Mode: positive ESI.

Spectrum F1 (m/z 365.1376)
365.1369 100 precursor
95.0854 8 C7H11+
119.0853 6 C9H11+
97.0647 5 C6H9O+
123.1170 5 C9H15+
93.0697 5 C7H9+
99.0439 5 C5H7O2+
167.1881 4
105.0700 4 C8H9+
113.0597 4 C6H9O2+
107.0858 4 C8H11+
235.8105 4
85.0648 4 C5H9O+
177.9070 4
57.0704 4 C4H9+
81.0699 4 C6H9+
83.0495 4 C5H7O+
64.9779 3
Interpretation: Ion formula probably C20H22NaO5+. A better scan would help confirm this. Estimated probability 0.67. Eluted at 2.9 min.

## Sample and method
Mass spectrometer: Q Exactive
Method: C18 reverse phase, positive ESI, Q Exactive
Run type: blank
